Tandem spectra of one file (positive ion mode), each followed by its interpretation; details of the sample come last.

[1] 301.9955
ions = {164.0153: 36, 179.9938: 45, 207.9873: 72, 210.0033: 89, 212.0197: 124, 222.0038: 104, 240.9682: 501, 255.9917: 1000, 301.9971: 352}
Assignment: Likely metal adduct ion. Confidence 0.57. RT 6.8 min.

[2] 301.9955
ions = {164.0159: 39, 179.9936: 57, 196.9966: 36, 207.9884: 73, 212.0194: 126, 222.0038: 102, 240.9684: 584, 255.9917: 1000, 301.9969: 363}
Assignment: Likely metal adduct ion. Confidence 0.57. RT 6.8 min.

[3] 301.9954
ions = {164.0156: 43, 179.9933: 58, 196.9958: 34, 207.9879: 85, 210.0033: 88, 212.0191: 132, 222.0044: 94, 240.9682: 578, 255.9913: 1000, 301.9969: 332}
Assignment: Likely metal adduct ion. Confidence 0.57. RT 6.8 min.

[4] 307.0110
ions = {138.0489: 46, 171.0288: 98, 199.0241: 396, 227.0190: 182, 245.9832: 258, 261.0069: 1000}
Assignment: Tentatively CSc1c(O)c(SC)c(SC)c(O)c1CC(=O)O (C11H14O4S3, [M+H]+). Confidence 0.58. RT 6.9 min.
Assigned peaks: m/z 171.0288 C8H11S2+; m/z 199.0241 C9H11OS2+; m/z 227.0190 C10H11O2S2+; m/z 261.0069 C10H13O2S3+
Possible structures for C11H14O4S3 [M+H]+ (probability): CSc1c(O)c(SC)c(SC)c(O)c1CC(=O)O (0.58); other (0.42)

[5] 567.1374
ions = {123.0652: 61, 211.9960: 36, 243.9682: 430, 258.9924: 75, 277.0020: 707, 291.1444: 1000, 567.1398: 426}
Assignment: Tentative formulas, best first: C25H27O15+ (score 0.35, explains 100%). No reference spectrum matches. RT 6.9 min.

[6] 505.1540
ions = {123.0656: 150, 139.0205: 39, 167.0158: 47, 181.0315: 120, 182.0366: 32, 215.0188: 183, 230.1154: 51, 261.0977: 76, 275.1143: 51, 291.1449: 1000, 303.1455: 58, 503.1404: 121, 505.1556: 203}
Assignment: Tentative formulas, best first: C25H29O9S+ (score 0.12, explains 100%). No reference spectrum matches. RT 6.9 min.

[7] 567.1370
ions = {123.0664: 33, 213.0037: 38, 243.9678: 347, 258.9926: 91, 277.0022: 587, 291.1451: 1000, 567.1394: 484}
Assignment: Tentative formulas, best first: C25H27O15+ (score 0.50, explains 100%). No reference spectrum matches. RT 6.9 min.

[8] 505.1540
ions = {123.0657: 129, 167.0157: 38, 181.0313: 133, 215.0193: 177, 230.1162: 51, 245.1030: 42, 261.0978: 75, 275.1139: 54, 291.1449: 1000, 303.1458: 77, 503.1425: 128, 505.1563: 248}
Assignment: Tentative formulas, best first: C25H29O9S+ (score 0.12, explains 100%). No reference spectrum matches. RT 6.9 min.

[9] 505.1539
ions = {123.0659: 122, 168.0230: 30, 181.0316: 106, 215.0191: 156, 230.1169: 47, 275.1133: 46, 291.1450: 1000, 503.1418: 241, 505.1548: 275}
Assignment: Tentative formulas, best first: C25H29O9S+ (score 0.15, explains 100%). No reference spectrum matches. RT 6.9 min.

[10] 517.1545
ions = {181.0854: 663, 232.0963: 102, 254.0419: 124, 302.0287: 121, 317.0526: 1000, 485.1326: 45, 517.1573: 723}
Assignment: Ion formula probably C24H29N4O5S2+. Confidence 0.77. RT 7.0 min.
Assigned peaks: m/z 181.0854 C10H13O3+; m/z 232.0963 C13H14NO3+; m/z 485.1326 C23H25N4O4S2+; m/z 517.1573 C24H29N4O5S2+ (precursor)

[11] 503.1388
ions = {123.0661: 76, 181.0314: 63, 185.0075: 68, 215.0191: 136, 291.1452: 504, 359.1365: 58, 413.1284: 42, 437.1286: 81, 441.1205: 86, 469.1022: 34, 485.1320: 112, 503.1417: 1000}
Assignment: Ion formula probably C23H27N4O5S2+. A better scan would help confirm this. Confidence 0.63. RT 7.0 min.
Assigned peaks: m/z 181.0314 C9H9O2S+; m/z 469.1022 C22H21N4O4S2+; m/z 485.1320 C23H25N4O4S2+; m/z 503.1417 C23H27N4O5S2+ (precursor)

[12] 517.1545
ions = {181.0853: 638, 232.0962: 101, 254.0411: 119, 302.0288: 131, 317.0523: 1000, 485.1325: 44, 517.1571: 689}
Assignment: Ion formula probably C24H29N4O5S2+. Confidence 0.77. RT 7.0 min.
Assigned peaks: m/z 181.0853 C10H13O3+; m/z 254.0411 C10H12N3OS2+; m/z 485.1325 C23H25N4O4S2+; m/z 517.1571 C24H29N4O5S2+ (precursor)

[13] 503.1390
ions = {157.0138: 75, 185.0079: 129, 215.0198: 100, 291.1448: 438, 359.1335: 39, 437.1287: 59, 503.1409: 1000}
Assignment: Ion formula probably C23H27N4O5S2+. A better scan would help confirm this. Confidence 0.63. RT 7.0 min.
Assigned peaks: m/z 185.0079 C8H9OS2+; m/z 291.1448 C14H19N4O3+; m/z 503.1409 C23H27N4O5S2+ (precursor)

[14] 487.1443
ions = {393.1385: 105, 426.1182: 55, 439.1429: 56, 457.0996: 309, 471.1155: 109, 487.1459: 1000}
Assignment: Tentative formulas, best first: C21H27O13+ (score 0.56, explains 100%). Assuming C21H27O13+: main product ions: 471.1155 C20H23O13+, 457.0996 C19H21O13+. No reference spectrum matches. RT 7.0 min.

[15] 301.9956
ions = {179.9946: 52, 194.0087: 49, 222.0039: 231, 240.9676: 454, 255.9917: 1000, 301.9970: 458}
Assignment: Likely metal adduct ion. Confidence 0.57. RT 7.0 min.

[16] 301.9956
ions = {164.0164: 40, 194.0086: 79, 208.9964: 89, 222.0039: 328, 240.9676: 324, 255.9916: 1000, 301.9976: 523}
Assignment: C11H12NO3S3+; most likely C11H11NO3S3 as [M+H]+. No structure assigned. A better scan would help confirm this. Confidence 0.82. RT 7.0 min.
Assigned peaks: m/z 194.0086 C9H8NS2+; m/z 222.0039 C10H8NOS2+; m/z 255.9916 C10H10NOS3+; m/z 301.9976 C11H12NO3S3+ (precursor)

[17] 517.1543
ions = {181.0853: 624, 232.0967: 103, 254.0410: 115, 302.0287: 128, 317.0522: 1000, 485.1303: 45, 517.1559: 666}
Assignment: Ion formula probably C24H29N4O5S2+. Confidence 0.77. RT 7.2 min.
Assigned peaks: m/z 181.0853 C10H13O3+; m/z 232.0967 C13H14NO3+; m/z 485.1303 C23H25N4O4S2+; m/z 517.1559 C24H29N4O5S2+ (precursor)

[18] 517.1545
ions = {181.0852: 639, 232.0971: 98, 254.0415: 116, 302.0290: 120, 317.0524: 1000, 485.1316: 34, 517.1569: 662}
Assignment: Ion formula probably C24H29N4O5S2+. Confidence 0.77. RT 7.2 min.
Assigned peaks: m/z 181.0852 C10H13O3+; m/z 232.0971 C13H14NO3+; m/z 254.0415 C10H12N3OS2+; m/z 517.1569 C24H29N4O5S2+ (precursor)

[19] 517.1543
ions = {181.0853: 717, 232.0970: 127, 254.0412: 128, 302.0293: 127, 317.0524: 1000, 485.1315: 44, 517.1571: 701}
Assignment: Ion formula probably C24H29N4O5S2+. Confidence 0.77. RT 7.3 min.
Assigned peaks: m/z 181.0853 C10H13O3+; m/z 232.0970 C13H14NO3+; m/z 254.0412 C10H12N3OS2+; m/z 485.1315 C23H25N4O4S2+; m/z 517.1571 C24H29N4O5S2+ (precursor)

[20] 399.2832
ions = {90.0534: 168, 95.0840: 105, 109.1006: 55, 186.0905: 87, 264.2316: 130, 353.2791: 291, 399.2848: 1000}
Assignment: C21H39N2O5+; most likely C21H38N2O5 as [M+H]+. No structure assigned. Confidence 0.74. RT 7.3 min.
Assigned peaks: m/z 90.0534 C3H8NO2+; m/z 95.0840 C7H11+; m/z 109.1006 C8H13+; m/z 186.0905 C12H12NO+; m/z 264.2316 C17H30NO+; m/z 353.2791 C20H37N2O3+; m/z 399.2848 C21H39N2O5+ (precursor)

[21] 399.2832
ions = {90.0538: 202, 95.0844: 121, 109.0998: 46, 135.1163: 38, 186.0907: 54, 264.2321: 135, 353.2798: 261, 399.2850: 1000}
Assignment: C21H39N2O5+; most likely C21H38N2O5 as [M+H]+. No structure assigned. Confidence 0.75. RT 7.4 min.
Assigned peaks: m/z 90.0538 C3H8NO2+; m/z 95.0844 C7H11+; m/z 109.0998 C8H13+; m/z 135.1163 C10H15+; m/z 186.0907 C12H12NO+; m/z 264.2321 C17H30NO+; m/z 353.2798 C20H37N2O3+; m/z 399.2850 C21H39N2O5+ (precursor)

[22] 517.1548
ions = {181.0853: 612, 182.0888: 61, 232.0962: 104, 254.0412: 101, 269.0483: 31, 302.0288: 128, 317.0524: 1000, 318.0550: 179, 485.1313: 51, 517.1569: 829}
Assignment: C24H29N4O5S2+; most likely C24H28N4O5S2 as [M+H]+. No structure assigned. Confidence 0.70. RT 7.4 min.
Assigned peaks: m/z 181.0853 C10H13O3+; m/z 254.0412 C10H12N3OS2+; m/z 485.1313 C23H25N4O4S2+; m/z 517.1569 C24H29N4O5S2+ (precursor)

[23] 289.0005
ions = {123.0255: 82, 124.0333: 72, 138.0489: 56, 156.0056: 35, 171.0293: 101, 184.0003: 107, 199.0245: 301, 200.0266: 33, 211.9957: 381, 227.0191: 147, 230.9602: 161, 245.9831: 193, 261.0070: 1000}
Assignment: C11H13O3S3+; most likely C11H12O3S3 as [M+H]+. No structure assigned. Confidence 0.83. RT 7.5 min.
Assigned peaks: m/z 123.0255 C7H7S+; m/z 171.0293 C8H11S2+; m/z 199.0245 C9H11OS2+; m/z 227.0191 C10H11O2S2+; m/z 230.9602 C8H7O2S3+; m/z 261.0070 C10H13O2S3+
Possible structures for C11H14O4S3 [M+H-H2O]+ (probability): CSc1c(O)c(SC)c(SC)c(O)c1CC(=O)O (0.11); other (0.89)

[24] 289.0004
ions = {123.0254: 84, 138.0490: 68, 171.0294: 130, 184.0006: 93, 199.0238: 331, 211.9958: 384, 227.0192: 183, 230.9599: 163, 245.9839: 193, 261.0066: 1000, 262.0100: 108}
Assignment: C11H13O3S3+; most likely C11H12O3S3 as [M+H]+. No structure assigned. Confidence 0.84. RT 7.5 min.
Assigned peaks: m/z 123.0254 C7H7S+; m/z 171.0294 C8H11S2+; m/z 199.0238 C9H11OS2+; m/z 227.0192 C10H11O2S2+; m/z 230.9599 C8H7O2S3+; m/z 261.0066 C10H13O2S3+
Possible structures for C11H14O4S3 [M+H-H2O]+ (probability): CSc1c(O)c(SC)c(SC)c(O)c1CC(=O)O (0.11); other (0.89)

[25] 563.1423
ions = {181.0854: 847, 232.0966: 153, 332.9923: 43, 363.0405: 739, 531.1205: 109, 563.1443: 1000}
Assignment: Losses from the precursor: CH4O to 531.1205. Tentative formulas, best first: C19H31O19+ (score 0.31, explains 100%). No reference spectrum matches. RT 7.9 min.

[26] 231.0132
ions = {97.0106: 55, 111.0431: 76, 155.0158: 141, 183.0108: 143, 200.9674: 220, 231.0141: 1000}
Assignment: Losses from the precursor: CH4S to 183.0108. Tentative formulas, best first: C9H11O3S2+ (score 0.45, explains 100%). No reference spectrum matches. RT 8.0 min.

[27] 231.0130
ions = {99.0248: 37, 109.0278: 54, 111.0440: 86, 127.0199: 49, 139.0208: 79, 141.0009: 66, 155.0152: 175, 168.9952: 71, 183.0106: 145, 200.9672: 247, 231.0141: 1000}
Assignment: Losses from the precursor: CH4S to 183.0106. Tentative formulas, best first: C9H11O3S2+ (score 0.60, explains 100%). If right, neutral C9H10O3S2, [M+H]+. Assuming C9H11O3S2+: main product ions: 200.9672 C7H5O3S2+, 183.0106 C8H7O3S+, 168.9952 C7H5O3S+, 155.0152 C7H7O2S+, 141.0009 C6H5O2S+, 139.0208 C7H7OS+, 127.0199 C6H7OS+, 111.0440 C6H7O2+, 109.0278 C6H5O2+, 99.0248 C5H7S+. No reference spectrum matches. RT 8.0 min.

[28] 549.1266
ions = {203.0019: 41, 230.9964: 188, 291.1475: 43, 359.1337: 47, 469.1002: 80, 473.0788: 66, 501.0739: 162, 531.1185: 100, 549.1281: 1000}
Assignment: Losses from the precursor: H2O to 531.1185. Tentative formulas, best first: C22H31O12P2+ (score 0.73, explains 100%). If right, neutral C22H30O12P2, [M+H]+. Assuming C22H31O12P2+: fragment formulas: 531.1185 C22H29O11P2+, 501.0739 C20H23O11P2+, 469.1002 C17H27O11P2+. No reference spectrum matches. RT 8.1 min.

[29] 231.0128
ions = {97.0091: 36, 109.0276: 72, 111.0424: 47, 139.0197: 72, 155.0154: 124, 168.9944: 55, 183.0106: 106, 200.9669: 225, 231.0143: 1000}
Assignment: Losses from the precursor: CH4S to 183.0106. Tentative formulas, best first: C9H11O3S2+ (score 0.47, explains 100%). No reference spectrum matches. RT 8.2 min.

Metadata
Organism: Burkholderia cenocepacia
Acquired on: impact II
Extract: C18 solid-phase extraction
Medium: SCFM2
Dose: 30 uM
Strain: C5424
Time: 48 h
Study: Burkholderia trimethoprim SCFM2vsLB
